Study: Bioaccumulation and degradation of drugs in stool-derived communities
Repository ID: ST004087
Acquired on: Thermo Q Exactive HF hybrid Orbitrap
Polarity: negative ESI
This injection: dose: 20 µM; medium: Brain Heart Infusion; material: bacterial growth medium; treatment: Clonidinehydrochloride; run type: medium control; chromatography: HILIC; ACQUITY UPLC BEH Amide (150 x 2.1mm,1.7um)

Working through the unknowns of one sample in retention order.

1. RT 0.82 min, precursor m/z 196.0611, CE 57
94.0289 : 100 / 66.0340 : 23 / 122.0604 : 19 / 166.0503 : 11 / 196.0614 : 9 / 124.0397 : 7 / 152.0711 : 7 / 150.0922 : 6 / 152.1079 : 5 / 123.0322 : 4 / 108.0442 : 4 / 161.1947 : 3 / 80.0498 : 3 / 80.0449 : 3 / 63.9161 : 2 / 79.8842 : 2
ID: Likely formula C7H13NO4 ([M+Na-2H]-, ion C7H11NNaO4-). Likely class: Carboxylic acids and derivatives. Another ion of the same compound would help confirm this. (p = 0.89).
Fragment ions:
66.0340 = C4H4N-
94.0289 = C5H4NO-
122.0604 = C7H8NO-
124.0397 = C6H6NO2-

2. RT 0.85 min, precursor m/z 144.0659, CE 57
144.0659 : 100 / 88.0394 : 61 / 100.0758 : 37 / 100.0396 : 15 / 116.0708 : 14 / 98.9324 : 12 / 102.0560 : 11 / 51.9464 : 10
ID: Ion formula probably C6H10NO3-. (p = 0.73).
Fragment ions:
88.0394 = C3H6NO2-
100.0396 = C4H6NO2-
100.0758 = C5H10NO-
102.0560 = C4H8NO2-
116.0708 = C5H10NO2-
144.0659 = C6H10NO3- precursor

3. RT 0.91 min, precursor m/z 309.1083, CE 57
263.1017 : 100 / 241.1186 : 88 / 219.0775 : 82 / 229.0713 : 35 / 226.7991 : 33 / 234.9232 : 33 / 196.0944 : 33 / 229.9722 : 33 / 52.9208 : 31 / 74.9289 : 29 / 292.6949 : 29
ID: Ion formula probably C14H17N2O6-. This scan alone may not settle the call. (p = 0.85).
Fragment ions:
219.0775 = C11H11N2O3-
229.0713 = C10H13O6-
263.1017 = C13H15N2O4-

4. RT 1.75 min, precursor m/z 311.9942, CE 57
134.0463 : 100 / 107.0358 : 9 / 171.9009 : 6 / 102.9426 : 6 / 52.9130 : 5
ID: Formula candidates: C8H11NO8PS- (score 0.15, explains 65%). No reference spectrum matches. The spectrum may be mixed.

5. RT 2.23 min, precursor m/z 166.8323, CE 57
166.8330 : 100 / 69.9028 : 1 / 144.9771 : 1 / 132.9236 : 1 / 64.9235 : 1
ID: Likely inorganic or metal-containing ion. (p = 0.65)

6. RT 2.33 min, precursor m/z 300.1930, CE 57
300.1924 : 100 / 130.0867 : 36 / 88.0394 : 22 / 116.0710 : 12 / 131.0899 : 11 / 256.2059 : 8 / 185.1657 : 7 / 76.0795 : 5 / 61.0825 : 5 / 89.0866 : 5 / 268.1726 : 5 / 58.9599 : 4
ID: Likely formula C14H27N3O4 ([M-H]-, ion C14H26N3O4-). Likely class: Polypeptides. This scan alone may not settle the call. (p = 0.92).
Candidates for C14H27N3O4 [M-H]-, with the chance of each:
Val-Ala-Ile, CCC(C)C(NC(=O)C(C)NC(=O)C(N)C(C)C)C(=O)O: 0.05
Val-Ala-Leu, CC(C)CC(NC(=O)C(C)NC(=O)C(N)C(C)C)C(=O)O: 0.05
none of these: 0.90
Fragment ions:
88.0394 = C3H6NO2-
116.0710 = C5H10NO2-
130.0867 = C6H12NO2-
185.1657 = C10H21N2O-
300.1924 = C14H26N3O4- precursor
